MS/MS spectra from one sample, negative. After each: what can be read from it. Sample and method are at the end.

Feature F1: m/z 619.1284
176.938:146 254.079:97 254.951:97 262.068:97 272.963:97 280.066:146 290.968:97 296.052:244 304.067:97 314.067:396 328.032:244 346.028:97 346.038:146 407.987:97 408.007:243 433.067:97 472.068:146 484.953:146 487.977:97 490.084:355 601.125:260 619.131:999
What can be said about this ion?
Losses from the precursor: C5H7NO3 to 490.084. No confident formula. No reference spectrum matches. RT = 492 s

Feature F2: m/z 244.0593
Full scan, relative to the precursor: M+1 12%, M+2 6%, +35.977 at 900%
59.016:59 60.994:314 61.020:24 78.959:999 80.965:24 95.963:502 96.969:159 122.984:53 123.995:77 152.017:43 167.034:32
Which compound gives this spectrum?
Ion formula probably C6H15NO7P-. This ion alone may not settle the call. RT = 494 s.
Peaks:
m/z 60.994 CHO3- (C5H14NO4P lost)
m/z 78.959 O3P- (C6H15NO4 lost)
m/z 122.984 C2H4O4P- (C4H11NO3 lost)

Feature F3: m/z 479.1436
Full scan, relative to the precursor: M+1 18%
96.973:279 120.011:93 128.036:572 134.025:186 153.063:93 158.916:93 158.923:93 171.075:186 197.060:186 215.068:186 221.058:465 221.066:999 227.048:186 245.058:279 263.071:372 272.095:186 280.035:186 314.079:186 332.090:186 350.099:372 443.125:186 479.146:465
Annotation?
Losses from the precursor: 2 H2O to 443.125, C5H7NO3 to 350.099. No confident formula. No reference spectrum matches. RT = 494 s

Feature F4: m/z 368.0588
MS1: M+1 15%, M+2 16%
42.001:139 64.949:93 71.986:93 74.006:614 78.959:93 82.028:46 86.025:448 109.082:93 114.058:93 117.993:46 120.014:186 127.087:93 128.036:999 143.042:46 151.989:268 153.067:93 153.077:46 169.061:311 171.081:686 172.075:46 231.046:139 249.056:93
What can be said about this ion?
Tentatively NC(CCC(=O)NC(CSSCC(N)C(=O)O)C(=O)O)C(=O)O (C11H19N3O7S2, [M-H]-). RT = 495 s.
Peaks:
m/z 74.006 C2H4NS-
m/z 82.028 C4H4NO-
m/z 86.025 C3H4NO2-
m/z 120.014 C3H6NO2S-
m/z 127.087 C6H11N2O-
m/z 128.036 C5H6NO3-
m/z 153.067 C7H9N2O2-
m/z 153.077 C5H13O5-
m/z 169.061 C7H9N2O3- (C4H9NO4S2 lost)
m/z 249.056 C8H13N2O5S- (C3H5NO2S lost)
Chance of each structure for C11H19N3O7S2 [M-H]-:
NC(CCC(=O)NC(CSSCC(N)C(=O)O)C(=O)O)C(=O)O (0.63)
gamma-glutamylcystine, NC(CCC(=O)C(SSCC(N)C(=O)O)C(N)C(=O)O)C(=O)O (0.05)
not listed (0.32)

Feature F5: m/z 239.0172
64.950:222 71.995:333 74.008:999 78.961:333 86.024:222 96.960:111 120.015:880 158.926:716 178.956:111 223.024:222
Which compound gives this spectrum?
[M-H]- of C6H12N2O4S2, probably Cystine, NC(CSSCC(N)C(=O)O)C(=O)O. Much of the strong signal is not assigned to this ion. RT = 496 s

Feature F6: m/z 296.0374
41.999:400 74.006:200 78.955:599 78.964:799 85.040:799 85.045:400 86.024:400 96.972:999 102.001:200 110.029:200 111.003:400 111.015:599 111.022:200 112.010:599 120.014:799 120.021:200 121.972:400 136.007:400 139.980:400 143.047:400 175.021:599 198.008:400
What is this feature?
Ion formula C8H14N3O5S2-; adduct and structure open. A better scan would help confirm this. RT = 496 s.
Peaks:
m/z 41.999 CNO-
m/z 74.006 C2H4NS-
m/z 85.040 C3H5N2O-
m/z 86.024 C3H4NO2-
m/z 102.001 C3H4NOS- (C5H10N2O4S lost)
m/z 110.029 C2H8NO2S- (C6H6N2O3S lost)
m/z 111.003 C4H3N2S- (C4H11NO5S lost)
m/z 120.014 C3H6NO2S- (C5H8N2O3S lost)
m/z 136.007 C3H6NO3S- (C5H8N2O2S lost)
m/z 143.047 C5H7N2O3- (C3H7NO2S2 lost)

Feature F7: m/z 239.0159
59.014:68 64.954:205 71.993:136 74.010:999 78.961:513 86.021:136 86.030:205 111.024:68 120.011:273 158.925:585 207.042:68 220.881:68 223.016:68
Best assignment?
[M-H]- of C6H12N2O4S2, probably Cystine, NC(CSSCC(N)C(=O)O)C(=O)O. Much of the strong signal is not assigned to this ion. RT = 497 s

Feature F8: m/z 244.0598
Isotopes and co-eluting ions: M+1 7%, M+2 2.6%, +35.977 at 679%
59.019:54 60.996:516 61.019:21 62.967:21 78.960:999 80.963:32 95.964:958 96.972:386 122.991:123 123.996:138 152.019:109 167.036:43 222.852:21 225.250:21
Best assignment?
Ion formula probably C6H15NO7P-. This ion alone may not settle the call. Much of the strong signal is not assigned to this ion. RT = 498 s

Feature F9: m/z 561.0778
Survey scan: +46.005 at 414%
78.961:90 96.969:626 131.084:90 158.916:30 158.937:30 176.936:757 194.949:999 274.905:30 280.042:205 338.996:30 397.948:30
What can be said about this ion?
Reads as inorganic or metal-containing ion. RT = 499 s

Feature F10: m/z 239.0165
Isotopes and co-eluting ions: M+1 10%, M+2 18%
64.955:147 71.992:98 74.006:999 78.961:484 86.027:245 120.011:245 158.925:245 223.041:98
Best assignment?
[M-H]- of C6H12N2O4S2, probably Cystine, NC(CSSCC(N)C(=O)O)C(=O)O. RT = 500 s.
Peaks:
m/z 71.992 C2H2NS- (C4H9NO4S lost)
m/z 74.006 C2H4NS- (C4H7NO4S lost)
Chance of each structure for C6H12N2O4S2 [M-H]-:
Cystine, NC(CSSCC(N)C(=O)O)C(=O)O (0.80)
NC(CSSCC(N)C(=O)O)OC=O (0.03)
not listed (0.17)

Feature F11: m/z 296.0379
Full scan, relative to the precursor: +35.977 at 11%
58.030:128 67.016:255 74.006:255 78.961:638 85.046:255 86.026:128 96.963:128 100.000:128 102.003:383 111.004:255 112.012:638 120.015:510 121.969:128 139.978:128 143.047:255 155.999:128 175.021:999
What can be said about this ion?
Ion formula probably C8H14N3O5S2-. RT = 500 s

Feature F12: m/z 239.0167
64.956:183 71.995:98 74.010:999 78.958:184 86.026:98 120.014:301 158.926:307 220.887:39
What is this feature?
[M-H]- of C6H12N2O4S2, probably Cystine, NC(CSSCC(N)C(=O)O)C(=O)O. Much of the strong signal is not assigned to this ion. RT = 502 s

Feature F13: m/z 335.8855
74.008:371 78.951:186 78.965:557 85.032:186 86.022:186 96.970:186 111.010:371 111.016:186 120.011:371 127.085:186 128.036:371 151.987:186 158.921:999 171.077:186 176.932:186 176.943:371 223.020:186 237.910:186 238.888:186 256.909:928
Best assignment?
Reads as inorganic or metal-containing ion. RT = 502 s

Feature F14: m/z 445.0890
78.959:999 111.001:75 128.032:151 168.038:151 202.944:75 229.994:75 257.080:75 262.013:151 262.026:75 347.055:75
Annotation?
Reads as inorganic or metal-containing ion. A better scan would help confirm this. RT = 503 s

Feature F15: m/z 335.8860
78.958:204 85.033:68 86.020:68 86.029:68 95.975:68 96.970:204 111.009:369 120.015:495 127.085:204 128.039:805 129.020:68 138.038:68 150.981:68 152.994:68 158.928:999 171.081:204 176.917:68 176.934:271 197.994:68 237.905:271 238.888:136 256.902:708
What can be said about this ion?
Reads as inorganic or metal-containing ion. RT = 508 s

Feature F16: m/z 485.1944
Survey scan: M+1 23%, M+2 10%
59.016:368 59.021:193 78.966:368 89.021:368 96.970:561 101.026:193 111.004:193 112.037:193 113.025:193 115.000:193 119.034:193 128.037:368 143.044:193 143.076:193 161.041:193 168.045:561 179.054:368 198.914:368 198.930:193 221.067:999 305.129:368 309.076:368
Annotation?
Losses from the precursor: C6H12O6 to 305.129. Fragments with one fitting formula: 113.025 C5H5O3-. No confident formula. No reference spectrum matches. RT = 510 s

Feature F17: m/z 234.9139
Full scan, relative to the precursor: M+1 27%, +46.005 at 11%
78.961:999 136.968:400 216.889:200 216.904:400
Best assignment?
Reads as inorganic or metal-containing ion. RT = 513 s

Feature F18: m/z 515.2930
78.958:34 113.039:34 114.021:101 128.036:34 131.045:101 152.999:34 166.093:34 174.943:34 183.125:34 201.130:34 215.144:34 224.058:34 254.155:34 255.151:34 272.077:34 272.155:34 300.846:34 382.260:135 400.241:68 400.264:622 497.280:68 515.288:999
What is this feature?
Losses from the precursor: H2O to 497.280. Fragments with one fitting formula: 114.021 C4H4NO3-. Formula candidates: C20H43N4O11- (70% of fragment height). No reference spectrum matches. RT = 518 s

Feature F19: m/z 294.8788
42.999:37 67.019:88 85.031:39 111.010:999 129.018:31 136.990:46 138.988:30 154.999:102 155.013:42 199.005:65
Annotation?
No confident formula. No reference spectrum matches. The spectrum may be mixed. RT = 523 s

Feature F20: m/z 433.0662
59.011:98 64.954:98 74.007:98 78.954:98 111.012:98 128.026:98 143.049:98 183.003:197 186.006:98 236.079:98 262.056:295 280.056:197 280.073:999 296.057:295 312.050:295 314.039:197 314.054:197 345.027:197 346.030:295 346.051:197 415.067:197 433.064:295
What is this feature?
Formula candidates: C14H17N4O10S- (88% of fragment height). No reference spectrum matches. RT = 526 s

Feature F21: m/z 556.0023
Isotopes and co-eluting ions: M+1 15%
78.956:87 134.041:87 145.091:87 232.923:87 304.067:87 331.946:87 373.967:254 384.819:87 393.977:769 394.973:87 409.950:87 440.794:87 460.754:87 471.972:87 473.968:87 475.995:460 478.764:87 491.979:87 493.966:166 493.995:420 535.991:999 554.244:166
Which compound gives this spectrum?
Reads as inorganic or metal-containing ion. RT = 577 s

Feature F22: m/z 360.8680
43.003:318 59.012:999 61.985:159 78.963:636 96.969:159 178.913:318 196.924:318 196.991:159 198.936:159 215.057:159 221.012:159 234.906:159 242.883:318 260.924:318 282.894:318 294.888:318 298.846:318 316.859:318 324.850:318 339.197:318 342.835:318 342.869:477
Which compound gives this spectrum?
Reads as inorganic or metal-containing ion. The spectrum may be mixed. RT = 579 s

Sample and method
Organism: Homo sapiens
MS platform: ABI Sciex 6600 TripleTOF
Genotype: wild type
Material: Cultured cells
Strain: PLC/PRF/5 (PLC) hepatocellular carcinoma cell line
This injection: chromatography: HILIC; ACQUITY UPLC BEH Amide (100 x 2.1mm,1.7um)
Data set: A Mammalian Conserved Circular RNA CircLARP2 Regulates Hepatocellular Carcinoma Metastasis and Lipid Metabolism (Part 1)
